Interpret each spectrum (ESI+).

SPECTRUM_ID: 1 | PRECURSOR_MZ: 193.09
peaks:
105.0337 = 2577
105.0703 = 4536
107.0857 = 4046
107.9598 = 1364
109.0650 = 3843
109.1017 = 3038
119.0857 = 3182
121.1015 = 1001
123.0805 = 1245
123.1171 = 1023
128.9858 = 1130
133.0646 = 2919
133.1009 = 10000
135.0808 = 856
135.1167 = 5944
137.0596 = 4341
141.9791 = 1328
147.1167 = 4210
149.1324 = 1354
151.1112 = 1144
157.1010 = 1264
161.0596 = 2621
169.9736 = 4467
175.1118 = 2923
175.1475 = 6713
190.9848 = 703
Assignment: Low-mass fragments fit 147.1167 C11H15+, 133.1009 C10H13+. No formula scored well. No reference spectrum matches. Elutes at 4.3 min.

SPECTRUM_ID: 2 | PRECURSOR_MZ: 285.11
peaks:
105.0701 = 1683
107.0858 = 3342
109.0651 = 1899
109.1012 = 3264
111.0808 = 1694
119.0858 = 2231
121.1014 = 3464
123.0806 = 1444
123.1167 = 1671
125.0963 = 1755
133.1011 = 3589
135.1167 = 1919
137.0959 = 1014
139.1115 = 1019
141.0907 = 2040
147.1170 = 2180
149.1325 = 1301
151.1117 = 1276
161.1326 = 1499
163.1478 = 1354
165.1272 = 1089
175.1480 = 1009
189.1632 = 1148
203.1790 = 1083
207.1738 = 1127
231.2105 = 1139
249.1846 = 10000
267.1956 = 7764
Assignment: Low-mass fragments fit 165.1272 C11H17O+, 161.1326 C12H17+, 151.1117 C10H15O+, 149.1325 C11H17+, 147.1170 C11H15+, 141.0907 C8H13O2+, 139.1115 C9H15O+, 137.0959 C9H13O+, 135.1167 C10H15+, 133.1011 C10H13+, 125.0963 C8H13O+, 123.1167 C9H15+, 123.0806 C8H11O+, 119.0858 C9H11+, 111.0808 C7H11O+, 109.1012 C8H13+, 109.0651 C7H9O+, 107.0858 C8H11+, 105.0701 C8H9+. No formula scored well. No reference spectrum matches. Elutes at 4.3 min.

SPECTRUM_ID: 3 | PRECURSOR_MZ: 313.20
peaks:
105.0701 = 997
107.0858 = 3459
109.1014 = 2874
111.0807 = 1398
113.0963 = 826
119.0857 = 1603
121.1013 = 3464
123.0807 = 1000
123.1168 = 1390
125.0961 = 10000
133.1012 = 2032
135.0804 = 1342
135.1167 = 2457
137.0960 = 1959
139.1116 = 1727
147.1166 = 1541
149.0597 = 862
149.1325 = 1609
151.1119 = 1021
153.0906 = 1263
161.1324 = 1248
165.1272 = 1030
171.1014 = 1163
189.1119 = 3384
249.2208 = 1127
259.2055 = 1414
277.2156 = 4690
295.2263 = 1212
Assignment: Low-mass fragments fit 171.1014 C9H15O3+, 165.1272 C11H17O+, 161.1324 C12H17+, 151.1119 C10H15O+, 149.1325 C11H17+, 147.1166 C11H15+, 139.1116 C9H15O+, 137.0960 C9H13O+, 135.1167 C10H15+, 135.0804 C9H11O+, 133.1012 C10H13+, 125.0961 C8H13O+, 123.1168 C9H15+, 123.0807 C8H11O+, 119.0857 C9H11+, 113.0963 C7H13O+, 111.0807 C7H11O+, 109.1014 C8H13+, 107.0858 C8H11+, 105.0701 C8H9+. No formula scored well. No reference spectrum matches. Elutes at 4.3 min.

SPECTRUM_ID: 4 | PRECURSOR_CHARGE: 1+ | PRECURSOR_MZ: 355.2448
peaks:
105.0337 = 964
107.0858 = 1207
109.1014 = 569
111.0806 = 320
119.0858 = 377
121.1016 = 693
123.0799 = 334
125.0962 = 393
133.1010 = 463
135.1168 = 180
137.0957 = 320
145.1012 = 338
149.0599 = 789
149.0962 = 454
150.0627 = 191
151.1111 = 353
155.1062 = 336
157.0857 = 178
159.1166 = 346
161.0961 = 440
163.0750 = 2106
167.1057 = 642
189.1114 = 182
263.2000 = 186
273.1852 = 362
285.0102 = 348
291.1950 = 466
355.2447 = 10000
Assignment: Low-mass fragments fit 159.1166 C12H15+, 149.0962 C10H13O+, 145.1012 C11H13+, 137.0957 C9H13O+, 135.1168 C10H15+, 133.1010 C10H13+, 125.0962 C8H13O+, 119.0858 C9H11+, 111.0806 C7H11O+, 109.1014 C8H13+, 107.0858 C8H11+. No formula scored well. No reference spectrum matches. Elutes at 4.4 min.

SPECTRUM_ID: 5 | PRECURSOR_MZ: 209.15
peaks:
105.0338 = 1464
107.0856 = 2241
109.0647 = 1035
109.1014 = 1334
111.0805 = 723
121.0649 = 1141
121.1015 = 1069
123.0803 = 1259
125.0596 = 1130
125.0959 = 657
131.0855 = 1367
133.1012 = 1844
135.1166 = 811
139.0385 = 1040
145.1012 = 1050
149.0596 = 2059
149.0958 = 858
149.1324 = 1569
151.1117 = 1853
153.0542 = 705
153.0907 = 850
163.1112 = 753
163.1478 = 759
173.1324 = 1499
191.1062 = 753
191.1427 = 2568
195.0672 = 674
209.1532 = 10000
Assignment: Low-mass fragments fit 149.0958 C10H13O+. No formula scored well. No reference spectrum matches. Elutes at 4.3 min.

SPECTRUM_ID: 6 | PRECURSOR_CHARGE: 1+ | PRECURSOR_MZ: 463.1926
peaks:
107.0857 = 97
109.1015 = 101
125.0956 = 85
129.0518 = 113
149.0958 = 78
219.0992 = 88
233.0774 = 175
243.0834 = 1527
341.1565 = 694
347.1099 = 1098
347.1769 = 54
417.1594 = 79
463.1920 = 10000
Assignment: Low-mass fragments fit 149.0958 C10H13O+, 109.1015 C8H13+, 107.0857 C8H11+. No formula scored well. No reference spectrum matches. Elutes at 4.3 min.

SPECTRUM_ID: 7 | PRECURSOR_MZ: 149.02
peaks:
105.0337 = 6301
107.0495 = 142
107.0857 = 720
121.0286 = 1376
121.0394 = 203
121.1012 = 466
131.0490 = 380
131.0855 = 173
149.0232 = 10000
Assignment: No formula scored well. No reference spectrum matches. Elutes at 4.3 min.

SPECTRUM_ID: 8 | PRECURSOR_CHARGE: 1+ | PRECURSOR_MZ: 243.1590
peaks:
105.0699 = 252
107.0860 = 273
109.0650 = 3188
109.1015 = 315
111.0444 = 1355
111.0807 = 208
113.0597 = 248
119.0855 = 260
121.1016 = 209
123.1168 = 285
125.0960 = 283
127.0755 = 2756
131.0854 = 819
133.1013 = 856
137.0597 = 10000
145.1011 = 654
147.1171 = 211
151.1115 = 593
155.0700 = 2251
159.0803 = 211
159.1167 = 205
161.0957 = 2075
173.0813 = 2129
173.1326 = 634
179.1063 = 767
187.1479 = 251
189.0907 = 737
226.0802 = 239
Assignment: Low-mass fragments fit 155.0700 C8H11O3+, 151.1115 C10H15O+, 127.0755 C7H11O2+, 111.0444 C6H7O2+, 109.0650 C7H9O+. No formula scored well. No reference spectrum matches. Elutes at 4.4 min.

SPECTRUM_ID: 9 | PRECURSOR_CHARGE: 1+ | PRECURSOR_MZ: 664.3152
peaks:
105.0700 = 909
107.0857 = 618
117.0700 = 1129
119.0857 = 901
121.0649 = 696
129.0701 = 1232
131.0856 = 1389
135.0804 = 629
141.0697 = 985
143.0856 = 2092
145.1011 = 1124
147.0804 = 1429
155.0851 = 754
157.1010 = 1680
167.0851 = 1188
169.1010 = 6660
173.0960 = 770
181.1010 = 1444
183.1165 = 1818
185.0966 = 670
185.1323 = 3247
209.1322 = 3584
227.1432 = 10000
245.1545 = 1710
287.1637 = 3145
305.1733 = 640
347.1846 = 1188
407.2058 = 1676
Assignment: Low-mass fragments fit 169.1010 C13H13+, 157.1010 C12H13+, 155.0851 C12H11+, 145.1011 C11H13+, 143.0856 C11H11+, 141.0697 C11H9+, 135.0804 C9H11O+, 131.0856 C10H11+, 129.0701 C10H9+, 121.0649 C8H9O+, 119.0857 C9H11+, 117.0700 C9H9+, 107.0857 C8H11+, 105.0700 C8H9+. No formula scored well. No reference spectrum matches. Elutes at 4.4 min.

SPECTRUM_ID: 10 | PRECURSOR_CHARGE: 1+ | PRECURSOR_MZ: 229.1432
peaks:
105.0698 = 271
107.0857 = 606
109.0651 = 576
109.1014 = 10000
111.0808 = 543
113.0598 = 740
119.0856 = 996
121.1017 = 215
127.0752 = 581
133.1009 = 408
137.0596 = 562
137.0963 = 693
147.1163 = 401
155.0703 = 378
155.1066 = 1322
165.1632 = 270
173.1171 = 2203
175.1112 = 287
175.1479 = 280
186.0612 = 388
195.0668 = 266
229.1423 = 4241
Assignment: Low-mass fragments fit 173.1171 C9H17O3+, 155.1066 C9H15O2+, 137.0963 C9H13O+, 127.0752 C7H11O2+, 113.0598 C6H9O2+, 111.0808 C7H11O+, 109.1014 C8H13+, 109.0651 C7H9O+, 107.0857 C8H11+. No formula scored well. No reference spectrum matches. Elutes at 4.4 min.

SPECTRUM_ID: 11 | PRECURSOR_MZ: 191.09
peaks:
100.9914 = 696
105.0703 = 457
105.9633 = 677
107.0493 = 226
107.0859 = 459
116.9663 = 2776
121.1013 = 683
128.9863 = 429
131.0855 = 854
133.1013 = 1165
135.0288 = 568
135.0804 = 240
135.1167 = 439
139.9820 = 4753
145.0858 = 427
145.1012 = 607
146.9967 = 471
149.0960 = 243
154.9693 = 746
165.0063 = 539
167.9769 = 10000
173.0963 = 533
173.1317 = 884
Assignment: Low-mass fragments fit 145.1012 C11H13+, 133.1013 C10H13+, 131.0855 C10H11+. No formula scored well. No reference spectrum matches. Elutes at 4.3 min.

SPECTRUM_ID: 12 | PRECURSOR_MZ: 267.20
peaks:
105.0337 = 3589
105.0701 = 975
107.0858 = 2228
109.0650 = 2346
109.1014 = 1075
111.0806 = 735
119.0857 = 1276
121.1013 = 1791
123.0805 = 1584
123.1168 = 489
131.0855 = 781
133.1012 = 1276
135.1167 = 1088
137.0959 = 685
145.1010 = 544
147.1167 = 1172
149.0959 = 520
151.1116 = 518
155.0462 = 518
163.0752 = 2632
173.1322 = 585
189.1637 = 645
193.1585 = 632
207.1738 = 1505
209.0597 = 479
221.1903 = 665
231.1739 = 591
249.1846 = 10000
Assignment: No formula scored well. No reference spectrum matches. Elutes at 4.4 min.

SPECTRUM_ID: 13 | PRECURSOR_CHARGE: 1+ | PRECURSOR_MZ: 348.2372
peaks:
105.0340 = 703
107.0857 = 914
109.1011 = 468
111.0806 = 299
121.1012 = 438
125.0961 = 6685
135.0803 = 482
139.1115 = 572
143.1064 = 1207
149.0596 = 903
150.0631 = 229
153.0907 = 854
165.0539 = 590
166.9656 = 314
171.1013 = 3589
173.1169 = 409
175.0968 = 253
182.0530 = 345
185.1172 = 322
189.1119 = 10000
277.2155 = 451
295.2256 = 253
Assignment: Low-mass fragments fit 171.1013 C9H15O3+, 143.1064 C8H15O2+, 139.1115 C9H15O+, 125.0961 C8H13O+, 107.0857 C8H11+. No formula scored well. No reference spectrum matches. Elutes at 4.3 min.

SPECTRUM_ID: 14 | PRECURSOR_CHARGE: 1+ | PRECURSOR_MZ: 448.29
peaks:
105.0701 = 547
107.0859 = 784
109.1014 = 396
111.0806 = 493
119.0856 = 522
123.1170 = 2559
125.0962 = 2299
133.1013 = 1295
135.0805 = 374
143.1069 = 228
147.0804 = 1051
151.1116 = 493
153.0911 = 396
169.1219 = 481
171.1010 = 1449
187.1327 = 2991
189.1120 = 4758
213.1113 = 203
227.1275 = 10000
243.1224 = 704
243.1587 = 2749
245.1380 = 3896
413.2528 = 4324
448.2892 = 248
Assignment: Low-mass fragments fit 133.1013 C10H13+, 125.0962 C8H13O+, 123.1170 C9H15+, 119.0856 C9H11+, 107.0859 C8H11+, 105.0701 C8H9+. No formula scored well. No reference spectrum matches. Elutes at 4.3 min.

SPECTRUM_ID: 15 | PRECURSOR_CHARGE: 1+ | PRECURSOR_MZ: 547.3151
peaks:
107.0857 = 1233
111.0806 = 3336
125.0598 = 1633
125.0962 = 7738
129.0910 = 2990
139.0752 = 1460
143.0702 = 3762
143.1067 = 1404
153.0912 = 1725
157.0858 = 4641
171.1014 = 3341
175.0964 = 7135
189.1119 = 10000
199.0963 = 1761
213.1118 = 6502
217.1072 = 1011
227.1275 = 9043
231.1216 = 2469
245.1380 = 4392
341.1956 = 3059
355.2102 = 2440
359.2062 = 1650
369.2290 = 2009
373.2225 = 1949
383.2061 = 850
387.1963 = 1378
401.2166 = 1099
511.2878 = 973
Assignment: Low-mass fragments fit 171.1014 C9H15O3+, 157.0858 C8H13O3+, 153.0912 C9H13O2+, 143.1067 C8H15O2+, 143.0702 C7H11O3+, 129.0910 C7H13O2+, 125.0962 C8H13O+, 125.0598 C7H9O2+, 111.0806 C7H11O+, 107.0857 C8H11+. No formula scored well. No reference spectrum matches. Elutes at 4.4 min.

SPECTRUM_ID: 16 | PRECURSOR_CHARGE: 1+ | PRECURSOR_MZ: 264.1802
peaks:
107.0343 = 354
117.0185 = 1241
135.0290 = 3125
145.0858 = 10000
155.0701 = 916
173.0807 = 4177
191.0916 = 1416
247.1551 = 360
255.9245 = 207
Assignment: Low-mass fragments fit 145.0858 C7H13O3+. No formula scored well. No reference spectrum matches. Elutes at 4.3 min.

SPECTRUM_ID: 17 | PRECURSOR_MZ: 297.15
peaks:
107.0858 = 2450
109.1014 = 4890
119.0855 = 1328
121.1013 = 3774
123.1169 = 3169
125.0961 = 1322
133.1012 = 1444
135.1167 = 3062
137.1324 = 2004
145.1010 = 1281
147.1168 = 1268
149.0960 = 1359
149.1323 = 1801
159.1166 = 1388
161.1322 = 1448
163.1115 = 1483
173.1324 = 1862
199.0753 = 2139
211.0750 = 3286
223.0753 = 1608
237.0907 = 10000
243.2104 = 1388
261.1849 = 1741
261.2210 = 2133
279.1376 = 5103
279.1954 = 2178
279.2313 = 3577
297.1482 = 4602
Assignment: Low-mass fragments fit 173.1324 C13H17+, 163.1115 C11H15O+, 161.1322 C12H17+, 159.1166 C12H15+, 149.1323 C11H17+, 149.0960 C10H13O+, 147.1168 C11H15+, 145.1010 C11H13+, 137.1324 C10H17+, 135.1167 C10H15+, 133.1012 C10H13+, 125.0961 C8H13O+, 123.1169 C9H15+, 119.0855 C9H11+, 109.1014 C8H13+, 107.0858 C8H11+. No formula scored well. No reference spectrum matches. Elutes at 4.4 min.

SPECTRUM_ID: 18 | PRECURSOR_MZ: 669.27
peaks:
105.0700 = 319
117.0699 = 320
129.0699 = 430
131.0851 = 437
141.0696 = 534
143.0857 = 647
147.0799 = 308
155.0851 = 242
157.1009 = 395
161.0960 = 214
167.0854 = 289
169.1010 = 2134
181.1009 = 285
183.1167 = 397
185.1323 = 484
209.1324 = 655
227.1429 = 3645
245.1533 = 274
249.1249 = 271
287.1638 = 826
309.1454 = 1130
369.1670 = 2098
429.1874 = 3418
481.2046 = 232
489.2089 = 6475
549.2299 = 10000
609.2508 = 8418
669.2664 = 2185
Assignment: Low-mass fragments fit 169.1010 C13H13+, 143.0857 C11H11+, 141.0696 C11H9+. No formula scored well. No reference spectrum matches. Elutes at 4.3 min.

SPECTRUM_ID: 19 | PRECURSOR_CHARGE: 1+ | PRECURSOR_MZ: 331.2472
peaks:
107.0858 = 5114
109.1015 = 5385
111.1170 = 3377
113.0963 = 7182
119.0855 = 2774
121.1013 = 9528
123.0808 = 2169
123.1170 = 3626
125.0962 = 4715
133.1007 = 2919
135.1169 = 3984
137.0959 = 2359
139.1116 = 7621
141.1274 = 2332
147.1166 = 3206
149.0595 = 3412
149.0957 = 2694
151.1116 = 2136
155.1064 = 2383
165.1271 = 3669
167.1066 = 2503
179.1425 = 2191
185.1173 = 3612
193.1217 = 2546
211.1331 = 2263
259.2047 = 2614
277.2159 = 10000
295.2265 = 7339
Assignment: Low-mass fragments fit 155.1064 C9H15O2+, 141.1274 C9H17O+, 139.1116 C9H15O+, 135.1169 C10H15+, 125.0962 C8H13O+, 123.1170 C9H15+, 123.0808 C8H11O+, 119.0855 C9H11+, 113.0963 C7H13O+, 111.1170 C8H15+, 109.1015 C8H13+, 107.0858 C8H11+. No formula scored well. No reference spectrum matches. Elutes at 4.4 min.

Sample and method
Listed for the study as a whole: Homo sapiens, Felis catus
Mass spectrometer: qExactive
Study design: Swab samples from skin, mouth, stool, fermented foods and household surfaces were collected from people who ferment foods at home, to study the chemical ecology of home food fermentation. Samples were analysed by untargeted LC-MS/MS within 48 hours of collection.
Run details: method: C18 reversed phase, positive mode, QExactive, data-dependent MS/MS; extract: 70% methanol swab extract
Data set: Fermentation Festival Samples GNPS
Keywords: Fermentation
Repository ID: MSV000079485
